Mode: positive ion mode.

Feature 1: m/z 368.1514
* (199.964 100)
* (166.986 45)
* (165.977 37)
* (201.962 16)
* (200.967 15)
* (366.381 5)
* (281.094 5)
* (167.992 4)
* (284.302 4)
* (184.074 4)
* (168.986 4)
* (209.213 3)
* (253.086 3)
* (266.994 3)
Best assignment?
Tentative composition C19H30NS3+. Retention time: 8.7 min.

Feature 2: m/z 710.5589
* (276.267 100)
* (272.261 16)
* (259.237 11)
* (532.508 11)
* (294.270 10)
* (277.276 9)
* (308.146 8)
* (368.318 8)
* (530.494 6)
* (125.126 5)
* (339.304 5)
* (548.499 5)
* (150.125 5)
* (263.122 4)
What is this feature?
Likely the lipid HexCer 35:3;O2 (C41H75NO8, [M+H]+). Estimated probability 0.75. Retention time: 8.8 min.
Peaks: 276.267: C19H34N+ | 339.304: C25H39+ | 368.318: C22H42NO3+ | 530.494: C35H64NO2+ | 532.508: C35H66NO2+

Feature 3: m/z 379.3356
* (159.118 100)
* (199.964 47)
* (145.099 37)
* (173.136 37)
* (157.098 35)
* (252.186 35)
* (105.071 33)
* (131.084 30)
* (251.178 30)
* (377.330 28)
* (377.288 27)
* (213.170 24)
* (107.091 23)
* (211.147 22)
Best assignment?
Tentative composition C28H43+. Much of the strong signal is not assigned to this ion. Retention time: 9.0 min.

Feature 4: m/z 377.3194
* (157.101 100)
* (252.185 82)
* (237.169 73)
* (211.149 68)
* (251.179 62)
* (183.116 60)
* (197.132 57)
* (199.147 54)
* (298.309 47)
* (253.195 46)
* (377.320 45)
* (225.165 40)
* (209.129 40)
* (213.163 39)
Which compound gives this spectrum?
Tentative composition C28H41+. Estimated probability 0.73. Retention time: 9.0 min.
Candidates, with the chance of each: CC(C)C(C)C=CC(C)C1CC=C2C3=C(CCC21C)C1(C)CCC(O)CC1=CC3 as [M+H-H2O]+, p=0.08 | CC(C)C(C)C=CC(C)C1CCC2C3=CC=C4C=CCCC4(C)C3=CCC21C as [M+H]+, p=0.07 | none of these, p=0.85
Peaks: 157.101: C12H13+ | 183.116: C14H15+ | 197.132: C15H17+ | 199.147: C15H19+ | 211.149: C16H19+ | 213.163: C16H21+ | 225.165: C17H21+ | 251.179: C19H23+ | 253.195: C19H25+ | 377.320: C28H41+ (precursor)

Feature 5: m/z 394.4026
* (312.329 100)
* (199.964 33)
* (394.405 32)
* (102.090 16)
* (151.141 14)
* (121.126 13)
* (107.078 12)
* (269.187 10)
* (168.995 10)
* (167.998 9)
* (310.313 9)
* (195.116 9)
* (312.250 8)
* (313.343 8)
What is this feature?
Tentative composition C26H52NO+. Estimated probability 0.58. Retention time: 9.0 min.
Peaks: 310.313: C20H40NO+ | 312.329: C20H42NO+ | 394.405: C26H52NO+ (precursor)

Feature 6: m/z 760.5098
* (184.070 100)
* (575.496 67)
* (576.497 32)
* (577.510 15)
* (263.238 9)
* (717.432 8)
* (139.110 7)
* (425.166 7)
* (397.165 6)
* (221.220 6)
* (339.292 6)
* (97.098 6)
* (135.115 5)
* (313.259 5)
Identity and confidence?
Ion formula C40H75NO10P+; adduct and structure open. Likely class: Glycerophospholipids. Estimated probability 1.00. Retention time: 9.0 min.
Peaks: 263.238: C18H31O+

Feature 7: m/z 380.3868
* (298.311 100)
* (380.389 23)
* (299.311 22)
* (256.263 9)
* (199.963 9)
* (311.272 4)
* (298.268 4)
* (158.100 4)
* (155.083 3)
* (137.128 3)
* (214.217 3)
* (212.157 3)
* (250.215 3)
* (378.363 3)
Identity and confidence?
Ion formula C25H50NO+; adduct and structure open. A better scan would help confirm this. Estimated probability 0.94. Retention time: 9.1 min.
Peaks: 256.263: C16H34NO+ | 298.311: C19H40NO+ | 380.389: C25H50NO+ (precursor)

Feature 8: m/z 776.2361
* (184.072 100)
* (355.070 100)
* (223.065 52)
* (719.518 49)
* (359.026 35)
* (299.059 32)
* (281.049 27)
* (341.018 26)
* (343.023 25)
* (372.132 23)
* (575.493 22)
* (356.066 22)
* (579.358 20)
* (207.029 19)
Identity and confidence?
No confident match or formula. Retention time: 9.1 min.

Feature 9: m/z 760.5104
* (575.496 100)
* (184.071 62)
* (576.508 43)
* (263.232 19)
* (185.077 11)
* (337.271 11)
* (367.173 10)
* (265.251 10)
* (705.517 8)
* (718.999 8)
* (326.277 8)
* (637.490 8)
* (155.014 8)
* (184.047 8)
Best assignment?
Ion C40H75NO10P+, likely [M+H]+ of C40H74NO10P; structure open. Estimated probability 0.85. Retention time: 9.1 min.
Peaks: 265.251: C18H33O+ | 337.271: C21H37O3+ | 367.173: C19H27O7+ | 576.508: C33H71NO4P+

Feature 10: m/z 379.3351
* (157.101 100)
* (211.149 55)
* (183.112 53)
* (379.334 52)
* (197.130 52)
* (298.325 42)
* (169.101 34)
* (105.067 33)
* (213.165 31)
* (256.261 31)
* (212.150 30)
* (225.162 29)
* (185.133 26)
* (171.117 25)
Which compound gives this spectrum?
Tentative composition C28H43+. Much of the strong signal is not assigned to this ion. Retention time: 9.2 min.

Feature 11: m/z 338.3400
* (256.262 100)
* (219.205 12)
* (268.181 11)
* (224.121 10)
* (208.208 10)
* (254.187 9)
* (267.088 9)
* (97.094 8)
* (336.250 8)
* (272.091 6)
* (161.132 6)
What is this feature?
[M+H]+ of C22H43NO; a weak lead is N-cyclohexylhexadecanamide, CCCCCCCCCCCCCCCC(=O)NC1CCCCC1 or something close to it. A better scan would help confirm this. Estimated probability 0.69. Retention time: 9.2 min.
Candidates for C22H43NO [M+H]+, with the chance of each: N-cyclohexylhexadecanamide, CCCCCCCCCCCCCCCC(=O)NC1CCCCC1, p=0.69 | none of these, p=0.31
Peaks: 161.132: C12H17+ | 256.262: C16H34NO+

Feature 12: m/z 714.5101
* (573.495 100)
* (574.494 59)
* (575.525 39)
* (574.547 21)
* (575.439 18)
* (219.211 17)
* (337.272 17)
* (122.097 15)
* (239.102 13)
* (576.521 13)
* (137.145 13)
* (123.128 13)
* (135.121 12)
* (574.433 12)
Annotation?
Tentative composition C39H73NO8P+. A better scan would help confirm this. Retention time: 9.3 min.

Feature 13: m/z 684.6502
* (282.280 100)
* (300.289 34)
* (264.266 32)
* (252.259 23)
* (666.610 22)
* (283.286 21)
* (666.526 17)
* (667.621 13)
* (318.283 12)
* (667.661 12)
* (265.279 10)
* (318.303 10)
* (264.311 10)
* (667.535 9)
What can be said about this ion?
Likely the lipid Cer 42:0;O4 (C42H85NO5, [M+H]+). Estimated probability 0.75. Retention time: 9.3 min.
Peaks: 282.280: C18H36NO+ | 300.289: C18H38NO2+ | 318.303: C18H40NO3+ | 667.621: C42H83O5+

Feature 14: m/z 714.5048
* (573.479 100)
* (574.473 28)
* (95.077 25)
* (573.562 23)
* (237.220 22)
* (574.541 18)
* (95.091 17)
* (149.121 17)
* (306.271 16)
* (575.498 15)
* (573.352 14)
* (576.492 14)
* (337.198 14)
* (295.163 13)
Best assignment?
Likely the lipid PE 34:3 (C39H72NO8P, [M+H]+). Estimated probability 0.75. Retention time: 9.3 min.
Peaks: 149.121: C10H15N+• | 237.220: C16H29O+ | 573.352: C30H54O8P+

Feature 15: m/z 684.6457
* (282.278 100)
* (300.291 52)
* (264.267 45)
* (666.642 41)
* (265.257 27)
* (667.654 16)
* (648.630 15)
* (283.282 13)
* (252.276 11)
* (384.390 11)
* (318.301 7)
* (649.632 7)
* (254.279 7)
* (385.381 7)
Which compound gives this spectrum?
Ion C42H86NO5+, likely [M+H]+ of C42H85NO5; structure open. A better scan would help confirm this. Estimated probability 0.92. Retention time: 9.3 min.
Peaks: 282.278: C18H36NO+ | 300.291: C18H38NO2+ | 318.301: C18H40NO3+ | 648.630: C42H82NO3+ | 666.642: C42H84NO4+

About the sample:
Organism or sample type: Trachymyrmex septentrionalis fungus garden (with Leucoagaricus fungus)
Acquired on: maXis
Study design: Fungus gardens of the ant Trachymyrmex septentrionalis were collected from colonies at several sites and extracted with dichloromethane-methanol. The study is a survey of fungus garden chemistry by LC-MS/MS, with solvent blanks and standard mixes as controls.
Extract: dichloromethane-methanol 2:1
Health: healthy
Material: fungus garden
Setting: Georgia (colony collection site)
Method: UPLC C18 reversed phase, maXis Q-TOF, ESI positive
Latitude and longitude as deposited: 33.08 N, 81.77 W
Study: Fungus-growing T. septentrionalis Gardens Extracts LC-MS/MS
